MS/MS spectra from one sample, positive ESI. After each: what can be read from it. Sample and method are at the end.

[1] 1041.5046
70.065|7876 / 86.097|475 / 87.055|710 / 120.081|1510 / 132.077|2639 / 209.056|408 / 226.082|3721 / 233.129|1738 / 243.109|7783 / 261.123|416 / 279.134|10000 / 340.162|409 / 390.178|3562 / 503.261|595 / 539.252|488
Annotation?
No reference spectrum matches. No formula scored well. Fragments with one fitting formula: 120.081 C8H10N+, 87.055 C3H7N2O+, 70.065 C4H8N+. Eluted at 3.0 min.

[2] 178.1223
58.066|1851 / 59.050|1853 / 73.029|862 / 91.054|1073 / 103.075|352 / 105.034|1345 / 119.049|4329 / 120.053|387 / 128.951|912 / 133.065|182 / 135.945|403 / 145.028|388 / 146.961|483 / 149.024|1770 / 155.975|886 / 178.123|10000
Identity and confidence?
Peaks explained: 119.049 C8H7O+, 59.050 C3H7O+. Tentatively trimethyl(phenacyl)azanium, C[N+](C)(C)CC(=O)c1ccccc1 (C11H16NO, [M]+). Eluted at 3.1 min.
Possible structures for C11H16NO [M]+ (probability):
  trimethyl(phenacyl)azanium, C[N+](C)(C)CC(=O)c1ccccc1: 61%
  something else: 39%

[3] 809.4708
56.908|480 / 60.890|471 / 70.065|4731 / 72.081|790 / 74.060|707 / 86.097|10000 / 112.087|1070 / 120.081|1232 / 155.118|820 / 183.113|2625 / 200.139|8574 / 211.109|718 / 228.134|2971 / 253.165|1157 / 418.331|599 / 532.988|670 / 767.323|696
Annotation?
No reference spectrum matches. No formula scored well. Fragments with one fitting formula: 155.118 C8H15N2O+, 120.081 C8H10N+, 86.097 C5H12N+, 72.081 C4H10N+, 70.065 C4H8N+. Eluted at 3.2 min.

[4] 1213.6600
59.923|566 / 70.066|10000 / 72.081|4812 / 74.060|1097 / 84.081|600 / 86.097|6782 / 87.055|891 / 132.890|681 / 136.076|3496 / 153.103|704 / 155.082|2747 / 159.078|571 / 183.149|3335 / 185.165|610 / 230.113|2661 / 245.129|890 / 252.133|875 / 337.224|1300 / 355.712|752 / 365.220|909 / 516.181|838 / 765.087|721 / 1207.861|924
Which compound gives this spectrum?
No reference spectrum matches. No formula scored well. Fragments with one fitting formula: 155.082 C7H11N2O2+, 86.097 C5H12N+, 74.060 C3H8NO+, 72.081 C4H10N+, 70.066 C4H8N+. Eluted at 3.2 min.

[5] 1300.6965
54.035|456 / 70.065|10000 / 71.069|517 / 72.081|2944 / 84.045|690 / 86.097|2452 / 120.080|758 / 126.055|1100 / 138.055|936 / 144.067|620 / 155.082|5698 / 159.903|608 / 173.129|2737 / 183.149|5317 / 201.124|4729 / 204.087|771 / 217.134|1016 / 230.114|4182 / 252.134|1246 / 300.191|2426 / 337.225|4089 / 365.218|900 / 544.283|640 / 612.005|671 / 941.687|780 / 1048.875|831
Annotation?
Fragments: 183.149 C10H19N2O+, 155.082 C7H11N2O2+, 70.065 C4H8N+. Tentative composition C64H94N13O16+. Eluted at 3.2 min.

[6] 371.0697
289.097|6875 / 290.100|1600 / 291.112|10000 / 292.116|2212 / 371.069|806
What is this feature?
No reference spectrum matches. Tentative formulas, best first: C18H15N2O5S+ 0.51. The first would be C18H14N2O5S as [M+H]+. Assuming C18H15N2O5S+: peaks explained: 291.112 C18H15N2O2+, 289.097 C18H13N2O2+. Losses from the precursor: SO3 to 291.112. Eluted at 3.2 min.

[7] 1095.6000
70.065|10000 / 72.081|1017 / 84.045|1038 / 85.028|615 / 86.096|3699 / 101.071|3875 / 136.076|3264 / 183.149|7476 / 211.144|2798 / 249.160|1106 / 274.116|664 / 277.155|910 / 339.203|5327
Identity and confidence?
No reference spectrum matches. No formula scored well. Fragments with one fitting formula: 101.071 C4H9N2O+, 86.096 C5H12N+, 84.045 C4H6NO+, 72.081 C4H10N+, 70.065 C4H8N+. Eluted at 3.2 min.

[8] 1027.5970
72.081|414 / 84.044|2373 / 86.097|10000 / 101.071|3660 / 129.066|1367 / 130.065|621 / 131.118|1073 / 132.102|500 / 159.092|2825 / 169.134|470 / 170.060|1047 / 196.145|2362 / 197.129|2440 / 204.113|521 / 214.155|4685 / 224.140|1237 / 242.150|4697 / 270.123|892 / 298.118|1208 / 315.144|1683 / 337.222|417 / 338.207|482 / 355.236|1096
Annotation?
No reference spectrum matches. No formula scored well. Fragments with one fitting formula: 159.092 C10H11N2+, 129.066 C5H9N2O2+, 101.071 C4H9N2O+, 86.097 C5H12N+, 84.044 C4H6NO+. Eluted at 3.3 min.

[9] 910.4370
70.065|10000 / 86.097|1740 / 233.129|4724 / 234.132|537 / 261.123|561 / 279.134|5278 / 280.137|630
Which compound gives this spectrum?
Tentative composition C48H60N7O11+. Another ion of the same compound would help confirm this. Eluted at 3.5 min.

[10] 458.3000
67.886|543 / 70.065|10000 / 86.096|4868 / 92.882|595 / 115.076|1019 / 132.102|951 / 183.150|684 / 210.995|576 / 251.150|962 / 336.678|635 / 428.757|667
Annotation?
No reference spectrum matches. No formula scored well. Fragments with one fitting formula: 132.102 C6H14NO2+, 115.076 C6H11O2+, 86.096 C5H12N+, 70.065 C4H8N+. Eluted at 3.5 min.

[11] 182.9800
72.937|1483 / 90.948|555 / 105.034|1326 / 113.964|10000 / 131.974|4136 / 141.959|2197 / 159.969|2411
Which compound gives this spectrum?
Reads as inorganic or metal-containing ion. Eluted at 3.5 min.

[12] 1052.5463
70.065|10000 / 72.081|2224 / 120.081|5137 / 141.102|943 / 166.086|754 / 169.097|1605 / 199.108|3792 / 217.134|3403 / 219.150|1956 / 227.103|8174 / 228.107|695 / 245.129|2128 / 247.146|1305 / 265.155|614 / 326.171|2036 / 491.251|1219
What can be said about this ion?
Peaks explained: 227.103 C10H15N2O4+, 120.081 C8H10N+, 70.065 C4H8N+. Tentatively CC(NC(=O)C(NC(=O)C(N)Cc1ccccc1)C(C)C)C(=O)N1CCCC1C(=O)NC(Cc1ccccc1)C(=O)N1CCCC1C(=O)NC(CCC(=O)O)C(=O)NC(C(=O)NC(Cc1ccccc1)C(=O)O)C(C)C or a related isomer (C55H73N9O12, [M+H]+). Class: Carboxylic acids and derivatives. Eluted at 3.5 min.
Possible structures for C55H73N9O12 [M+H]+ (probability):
  CC(NC(=O)C(NC(=O)C(N)Cc1ccccc1)C(C)C)C(=O)N1CCCC1C(=O)NC(Cc1ccccc1)C(=O)N1CCCC1C(=O)NC(CCC(=O)O)C(=O)NC(C(=O)NC(Cc1ccccc1)C(=O)O)C(C)C: 64%
  something else: 36%

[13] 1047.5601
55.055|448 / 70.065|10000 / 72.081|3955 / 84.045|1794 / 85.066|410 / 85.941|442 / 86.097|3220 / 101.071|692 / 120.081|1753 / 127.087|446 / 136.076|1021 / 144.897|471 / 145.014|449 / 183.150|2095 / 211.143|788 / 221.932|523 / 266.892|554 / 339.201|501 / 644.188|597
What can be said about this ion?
Likely formula C49H78N10O13S ([M+H]+, ion C49H79N10O13S+). A better scan would help confirm this. Eluted at 3.7 min.

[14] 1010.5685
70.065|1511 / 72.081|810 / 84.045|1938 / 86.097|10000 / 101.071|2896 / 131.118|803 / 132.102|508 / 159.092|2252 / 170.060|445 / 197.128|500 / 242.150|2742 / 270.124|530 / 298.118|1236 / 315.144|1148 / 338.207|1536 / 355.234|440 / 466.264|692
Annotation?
Tentative composition C49H76N11O12+. Eluted at 3.7 min.

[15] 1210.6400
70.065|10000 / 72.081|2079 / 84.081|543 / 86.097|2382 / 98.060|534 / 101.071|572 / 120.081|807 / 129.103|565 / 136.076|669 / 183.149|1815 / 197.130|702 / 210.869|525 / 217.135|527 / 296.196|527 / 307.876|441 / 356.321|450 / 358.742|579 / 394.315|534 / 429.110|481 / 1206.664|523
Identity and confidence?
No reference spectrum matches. No formula scored well. Fragments with one fitting formula: 136.076 C8H10NO+, 120.081 C8H10N+, 86.097 C5H12N+, 72.081 C4H10N+, 70.065 C4H8N+. Eluted at 3.8 min.

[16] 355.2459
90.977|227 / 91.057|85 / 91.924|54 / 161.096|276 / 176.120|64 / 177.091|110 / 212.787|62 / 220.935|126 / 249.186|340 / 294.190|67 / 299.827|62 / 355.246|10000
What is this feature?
The ion is C18H36NaO5+. Another ion of the same compound would help confirm this. Eluted at 3.8 min.

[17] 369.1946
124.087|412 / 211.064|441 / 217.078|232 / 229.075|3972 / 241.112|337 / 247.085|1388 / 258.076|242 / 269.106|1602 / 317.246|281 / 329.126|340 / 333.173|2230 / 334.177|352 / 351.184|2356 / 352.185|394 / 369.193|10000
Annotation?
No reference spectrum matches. No formula scored well. Losses from the precursor: H2O to 351.184, 2 H2O to 333.173. Fragments with one fitting formula: 124.087 C6H10N3+. Eluted at 3.8 min.

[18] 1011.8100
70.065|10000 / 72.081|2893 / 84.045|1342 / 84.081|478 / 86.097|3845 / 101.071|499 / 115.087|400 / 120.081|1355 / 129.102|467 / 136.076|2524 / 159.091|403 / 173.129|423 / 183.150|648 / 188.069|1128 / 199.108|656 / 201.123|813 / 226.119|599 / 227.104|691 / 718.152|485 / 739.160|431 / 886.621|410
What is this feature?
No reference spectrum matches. No formula scored well. Fragments with one fitting formula: 120.081 C8H10N+, 86.097 C5H12N+, 84.045 C4H6NO+, 72.081 C4H10N+, 70.065 C4H8N+. Eluted at 4.0 min.

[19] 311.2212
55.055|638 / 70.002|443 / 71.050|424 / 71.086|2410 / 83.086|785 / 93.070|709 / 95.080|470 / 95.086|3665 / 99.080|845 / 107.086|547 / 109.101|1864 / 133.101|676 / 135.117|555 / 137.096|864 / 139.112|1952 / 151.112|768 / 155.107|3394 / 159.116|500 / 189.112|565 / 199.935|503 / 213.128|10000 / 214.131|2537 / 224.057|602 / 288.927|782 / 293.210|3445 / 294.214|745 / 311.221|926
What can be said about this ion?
Tentative composition C18H31O4+. A better scan would help confirm this. Eluted at 4.2 min.

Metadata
Acquired on: Q Exactive
Preparation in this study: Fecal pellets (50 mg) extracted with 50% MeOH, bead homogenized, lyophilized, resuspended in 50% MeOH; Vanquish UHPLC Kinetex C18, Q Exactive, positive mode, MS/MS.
Sample metadata: material: food; run type: medium control; treatment: prebiotic diet (GOS and PDX)
Dataset: ONR RatStudy
MassIVE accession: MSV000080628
